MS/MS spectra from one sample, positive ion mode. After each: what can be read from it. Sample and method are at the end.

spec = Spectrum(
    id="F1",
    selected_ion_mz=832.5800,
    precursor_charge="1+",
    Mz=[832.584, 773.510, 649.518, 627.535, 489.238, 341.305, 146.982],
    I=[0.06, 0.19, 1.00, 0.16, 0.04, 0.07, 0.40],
    assignment=["precursor", "C43H75NaO8P+ (loss of C3H9N)", "", "C41H71O4+", "C25H39NaO6P+", "C21H41O3+", "C2H5NaO4P+"]
)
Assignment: Tentatively the lipid PC 38:4 (C46H84NO8P, [M+Na]+). (p = 0.50). Elutes at 1243 s.

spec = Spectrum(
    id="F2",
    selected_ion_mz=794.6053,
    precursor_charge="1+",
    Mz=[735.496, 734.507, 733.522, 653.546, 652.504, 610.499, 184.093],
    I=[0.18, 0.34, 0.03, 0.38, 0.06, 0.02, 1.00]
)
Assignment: Best ion formula, uncertain: C46H85NO7P+. Elutes at 1244 s.

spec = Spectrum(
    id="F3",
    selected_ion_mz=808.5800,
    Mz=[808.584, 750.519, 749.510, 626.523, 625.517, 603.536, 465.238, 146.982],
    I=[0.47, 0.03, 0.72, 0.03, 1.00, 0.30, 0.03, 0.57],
    assignment=["precursor", "", "C41H75NaO8P+ (loss of C3H9N)", "", "", "C39H71O4+", "", "C2H5NaO4P+"]
)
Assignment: Ion formula C44H84NNaO8P+; adduct and structure open. Class: Glycerophospholipids. (p = 0.95). Elutes at 1248 s.

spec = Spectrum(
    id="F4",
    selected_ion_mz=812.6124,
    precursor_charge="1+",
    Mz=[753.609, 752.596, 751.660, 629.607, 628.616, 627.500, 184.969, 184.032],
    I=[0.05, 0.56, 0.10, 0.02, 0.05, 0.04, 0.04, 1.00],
    assignment=["", "C44H83NO6P+ (loss of C2H4O2)", "", "", "", "", "", ""]
)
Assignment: C46H87NO8P+; most likely C46H86NO8P as [M+H]+. No structure assigned. A better scan would help confirm this. (p = 0.78). Elutes at 1253 s.

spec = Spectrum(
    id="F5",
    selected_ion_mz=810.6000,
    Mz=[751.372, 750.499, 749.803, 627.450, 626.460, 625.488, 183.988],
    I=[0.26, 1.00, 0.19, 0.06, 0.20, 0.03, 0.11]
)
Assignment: Best ion formula, uncertain: C46H85NO8P+. A better scan would help confirm this. Some main peaks are unassigned, so the spectrum may be mixed. Elutes at 1258 s.

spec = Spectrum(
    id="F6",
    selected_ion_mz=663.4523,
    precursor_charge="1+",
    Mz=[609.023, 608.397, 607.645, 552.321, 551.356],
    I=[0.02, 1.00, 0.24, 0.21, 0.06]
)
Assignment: Ion formula C42H64O4P+; adduct and structure open. A better scan would help confirm this. Elutes at 1262 s.

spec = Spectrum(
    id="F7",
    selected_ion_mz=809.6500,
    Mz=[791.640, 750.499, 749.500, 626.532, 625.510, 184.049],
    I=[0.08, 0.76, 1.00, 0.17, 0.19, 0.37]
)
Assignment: Best ion formula, uncertain: C47H90N2O6P+. A better scan would help confirm this. Some main peaks are unassigned, so the spectrum may be mixed. Elutes at 1266 s.

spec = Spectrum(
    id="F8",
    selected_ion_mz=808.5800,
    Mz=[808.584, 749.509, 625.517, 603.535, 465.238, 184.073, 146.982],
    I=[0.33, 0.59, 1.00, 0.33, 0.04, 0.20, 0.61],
    assignment=["precursor", "C41H75NaO8P+ (loss of C3H9N)", "", "C39H71O4+", "", "", "C2H5NaO4P+"]
)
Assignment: Best ion formula, uncertain: C44H84NNaO8P+. Class: Glycerophospholipids. (p = 0.64). Elutes at 1269 s.

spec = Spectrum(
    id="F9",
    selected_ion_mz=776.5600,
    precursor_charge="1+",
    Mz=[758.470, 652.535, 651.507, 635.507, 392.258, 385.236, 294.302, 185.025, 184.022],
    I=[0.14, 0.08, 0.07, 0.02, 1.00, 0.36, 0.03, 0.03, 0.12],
    assignment=["", "", "", "", "C26H34NO2+", "", "", "", ""]
)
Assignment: Ion formula C45H79NO7P+; adduct and structure open. Class: Glycerophospholipids. A better scan would help confirm this. (p = 0.97). Elutes at 1281 s.

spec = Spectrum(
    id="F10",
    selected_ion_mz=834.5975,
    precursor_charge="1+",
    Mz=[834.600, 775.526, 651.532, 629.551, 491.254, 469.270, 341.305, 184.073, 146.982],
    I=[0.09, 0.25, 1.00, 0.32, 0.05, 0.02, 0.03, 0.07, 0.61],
    assignment=["precursor", "C43H77NaO8P+ (loss of C3H9N)", "", "C41H73O4+", "C25H41NaO6P+", "", "", "", "C2H5NaO4P+"]
)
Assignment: Best ion formula, uncertain: C46H86NNaO8P+. Class: Glycerophospholipids. (p = 0.59). Elutes at 1287 s.

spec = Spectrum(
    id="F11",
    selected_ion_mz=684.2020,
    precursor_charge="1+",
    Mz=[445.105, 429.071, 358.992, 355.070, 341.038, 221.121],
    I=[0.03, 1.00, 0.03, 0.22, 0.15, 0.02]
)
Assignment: Likely siloxane background ion. A better scan would help confirm this. (p = 0.93). Elutes at 1290 s.

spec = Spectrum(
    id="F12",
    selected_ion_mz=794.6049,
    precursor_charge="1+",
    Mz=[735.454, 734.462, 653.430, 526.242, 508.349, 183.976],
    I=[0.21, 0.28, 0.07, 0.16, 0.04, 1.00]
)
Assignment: Best ion formula, uncertain: C46H85NO7P+. Class: Glycerophospholipids. A better scan would help confirm this. (p = 0.84). Elutes at 1292 s.

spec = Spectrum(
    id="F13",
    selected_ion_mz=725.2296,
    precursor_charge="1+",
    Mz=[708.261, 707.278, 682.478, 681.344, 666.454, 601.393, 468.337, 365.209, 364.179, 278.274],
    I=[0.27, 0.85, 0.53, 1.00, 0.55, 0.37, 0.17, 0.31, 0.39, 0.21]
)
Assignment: Best ion formula, uncertain: C33H41O18+. A better scan would help confirm this. Some main peaks are unassigned, so the spectrum may be mixed. Elutes at 1295 s.

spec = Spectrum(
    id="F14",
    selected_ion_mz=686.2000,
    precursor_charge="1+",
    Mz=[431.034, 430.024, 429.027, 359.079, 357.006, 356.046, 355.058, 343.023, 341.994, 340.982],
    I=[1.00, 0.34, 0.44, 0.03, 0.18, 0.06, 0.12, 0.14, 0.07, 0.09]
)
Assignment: Likely siloxane background ion. A better scan would help confirm this. (p = 0.93). Elutes at 1300 s.

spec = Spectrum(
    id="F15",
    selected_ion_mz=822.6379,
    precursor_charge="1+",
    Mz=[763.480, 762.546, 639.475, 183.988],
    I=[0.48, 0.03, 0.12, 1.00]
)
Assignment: Best ion formula, uncertain: C48H89NO7P+. A better scan would help confirm this. Elutes at 1300 s.

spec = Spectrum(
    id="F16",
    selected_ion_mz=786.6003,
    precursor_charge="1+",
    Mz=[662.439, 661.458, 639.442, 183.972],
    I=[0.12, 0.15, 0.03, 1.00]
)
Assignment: Best ion formula, uncertain: C44H85NO8P+. A better scan would help confirm this. Some main peaks are unassigned, so the spectrum may be mixed. Elutes at 1303 s.

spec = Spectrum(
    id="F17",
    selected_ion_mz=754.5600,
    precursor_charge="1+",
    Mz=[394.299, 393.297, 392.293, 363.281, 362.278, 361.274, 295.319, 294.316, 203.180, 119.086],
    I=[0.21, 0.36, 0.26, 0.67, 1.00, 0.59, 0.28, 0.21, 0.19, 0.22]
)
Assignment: Fragments with one fitting formula: 119.086 C9H11+. Elutes at 1306 s.

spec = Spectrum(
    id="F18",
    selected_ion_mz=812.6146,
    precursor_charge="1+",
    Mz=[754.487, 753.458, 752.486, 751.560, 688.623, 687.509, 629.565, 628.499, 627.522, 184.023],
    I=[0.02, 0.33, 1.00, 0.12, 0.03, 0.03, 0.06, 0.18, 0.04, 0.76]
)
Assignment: Best ion formula, uncertain: C46H87NO8P+. A better scan would help confirm this. Some main peaks are unassigned, so the spectrum may be mixed. Elutes at 1313 s.

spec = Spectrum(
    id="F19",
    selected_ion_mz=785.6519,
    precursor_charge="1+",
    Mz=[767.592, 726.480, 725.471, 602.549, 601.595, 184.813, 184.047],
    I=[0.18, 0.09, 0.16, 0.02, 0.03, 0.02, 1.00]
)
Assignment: Best ion formula, uncertain: C45H90N2O6P+. Elutes at 1317 s.

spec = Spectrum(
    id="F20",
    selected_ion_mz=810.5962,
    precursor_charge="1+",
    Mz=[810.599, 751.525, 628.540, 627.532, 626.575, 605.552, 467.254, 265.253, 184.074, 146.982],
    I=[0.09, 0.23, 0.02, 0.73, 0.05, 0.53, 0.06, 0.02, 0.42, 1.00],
    assignment=["precursor", "C41H77NaO8P+ (loss of C3H9N)", "", "", "", "C39H73O4+", "C23H41NaO6P+", "", "", "C2H5NaO4P+"]
)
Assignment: Ion formula C44H86NNaO8P+; adduct and structure open. A better scan would help confirm this. (p = 0.93). Elutes at 1317 s.

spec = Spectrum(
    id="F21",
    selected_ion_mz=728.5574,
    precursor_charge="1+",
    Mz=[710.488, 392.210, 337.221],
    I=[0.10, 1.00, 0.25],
    assignment=["", "C22H33O4P+•", ""]
)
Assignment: Probably PE 36:1, C41H80NO8P, as [M+H-H2O]+. A better scan would help confirm this. (p = 0.73). Elutes at 1322 s.

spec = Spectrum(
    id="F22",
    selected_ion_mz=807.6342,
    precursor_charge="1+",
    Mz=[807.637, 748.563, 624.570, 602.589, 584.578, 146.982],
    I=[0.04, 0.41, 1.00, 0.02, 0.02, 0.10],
    assignment=["precursor", "C42H80NNaO6P+ (loss of C3H9N)", "", "", "", "C2H5NaO4P+"]
)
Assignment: Tentatively the lipid SM 40:2;O2 (C45H89N2O6P, [M+Na]+). (p = 0.51). Elutes at 1332 s.

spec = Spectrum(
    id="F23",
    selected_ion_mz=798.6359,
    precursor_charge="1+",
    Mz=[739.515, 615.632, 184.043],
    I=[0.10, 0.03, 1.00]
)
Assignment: Best ion formula, uncertain: C46H89NO7P+. A better scan would help confirm this. (p = 0.77). Elutes at 1336 s.

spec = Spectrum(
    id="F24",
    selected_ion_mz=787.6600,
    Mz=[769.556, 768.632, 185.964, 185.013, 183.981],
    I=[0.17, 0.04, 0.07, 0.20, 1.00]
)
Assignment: Best ion formula, uncertain: C45H90N2O6P+. What was isolated is the M+2 isotope of that ion. Elutes at 1338 s.

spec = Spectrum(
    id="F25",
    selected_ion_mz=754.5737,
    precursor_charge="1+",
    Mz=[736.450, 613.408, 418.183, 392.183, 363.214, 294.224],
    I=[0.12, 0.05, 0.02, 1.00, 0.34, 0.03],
    assignment=["", "", "", "C17H31NO7P+", "", ""]
)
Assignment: Ion formula C43H81NO7P+; adduct and structure open. Class: Glycerophospholipids. A better scan would help confirm this. (p = 0.98). Elutes at 1341 s.

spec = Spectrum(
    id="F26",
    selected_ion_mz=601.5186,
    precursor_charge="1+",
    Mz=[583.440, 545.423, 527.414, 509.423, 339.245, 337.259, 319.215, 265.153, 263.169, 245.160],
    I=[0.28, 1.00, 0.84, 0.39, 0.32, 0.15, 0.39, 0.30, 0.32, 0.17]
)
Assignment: Best ion formula, uncertain: C39H69O4+. A better scan would help confirm this. Some main peaks are unassigned, so the spectrum may be mixed. Elutes at 1344 s.

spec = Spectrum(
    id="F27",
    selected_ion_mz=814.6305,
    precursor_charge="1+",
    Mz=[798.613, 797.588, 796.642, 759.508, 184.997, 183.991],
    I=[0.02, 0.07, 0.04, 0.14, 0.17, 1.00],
    assignment=["", "", "", "", "", "C7H5O4P+•"]
)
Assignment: Best ion formula, uncertain: C46H89NO8P+. Class: Glycerophospholipids. A better scan would help confirm this. (p = 0.77). Elutes at 1345 s.

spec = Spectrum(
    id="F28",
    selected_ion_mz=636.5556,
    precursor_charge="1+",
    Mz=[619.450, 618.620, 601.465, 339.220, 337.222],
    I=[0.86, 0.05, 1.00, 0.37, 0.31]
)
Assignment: Ion formula C39H74NO5+; adduct and structure open. A better scan would help confirm this. Some main peaks are unassigned, so the spectrum may be mixed. Elutes at 1352 s.

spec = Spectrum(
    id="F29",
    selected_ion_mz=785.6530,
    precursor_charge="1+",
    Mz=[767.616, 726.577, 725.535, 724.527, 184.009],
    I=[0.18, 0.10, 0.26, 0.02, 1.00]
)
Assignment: Ion formula C45H90N2O6P+; adduct and structure open. A better scan would help confirm this. Some main peaks are unassigned, so the spectrum may be mixed. Elutes at 1352 s.

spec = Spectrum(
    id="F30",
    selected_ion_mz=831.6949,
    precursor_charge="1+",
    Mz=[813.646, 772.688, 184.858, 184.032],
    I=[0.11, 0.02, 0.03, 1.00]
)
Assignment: Probably SM 42:1;O3, C47H95N2O7P, as [M+H]+. A better scan would help confirm this. (p = 0.73). Elutes at 1352 s.

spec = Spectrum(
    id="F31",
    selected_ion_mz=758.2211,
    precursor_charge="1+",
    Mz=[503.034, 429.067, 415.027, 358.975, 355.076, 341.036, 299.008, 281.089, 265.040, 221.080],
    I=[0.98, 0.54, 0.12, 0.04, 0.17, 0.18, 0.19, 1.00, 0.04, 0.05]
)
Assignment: Likely siloxane background ion. A better scan would help confirm this. (p = 0.93). Elutes at 1354 s.

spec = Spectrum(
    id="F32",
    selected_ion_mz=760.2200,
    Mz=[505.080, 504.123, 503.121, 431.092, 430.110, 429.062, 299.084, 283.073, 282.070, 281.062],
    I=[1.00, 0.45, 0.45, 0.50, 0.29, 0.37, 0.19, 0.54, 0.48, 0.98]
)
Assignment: Likely siloxane background ion. A better scan would help confirm this. (p = 0.93). Elutes at 1354 s.

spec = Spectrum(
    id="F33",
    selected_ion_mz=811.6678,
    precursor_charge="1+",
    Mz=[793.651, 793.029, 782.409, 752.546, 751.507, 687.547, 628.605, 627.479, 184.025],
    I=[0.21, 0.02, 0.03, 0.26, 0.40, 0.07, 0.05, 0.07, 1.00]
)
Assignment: Best ion formula, uncertain: C47H92N2O6P+. A better scan would help confirm this. Elutes at 1355 s.

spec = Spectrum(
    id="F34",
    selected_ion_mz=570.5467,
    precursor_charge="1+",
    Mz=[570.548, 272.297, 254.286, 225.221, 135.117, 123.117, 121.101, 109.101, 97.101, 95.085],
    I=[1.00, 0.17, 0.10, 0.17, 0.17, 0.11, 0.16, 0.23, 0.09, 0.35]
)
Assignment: Fragments with one fitting formula: 135.117 C10H15+, 123.117 C9H15+, 121.101 C9H13+, 109.101 C8H13+, 97.101 C7H13+, 95.085 C7H11+. Elutes at 1358 s.

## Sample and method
Source: Homo sapiens
MS platform: LTQ Velos ETD
Clinical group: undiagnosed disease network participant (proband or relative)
Material: blood plasma
Method: LC-MS/MS lipidomics, positive mode
Title: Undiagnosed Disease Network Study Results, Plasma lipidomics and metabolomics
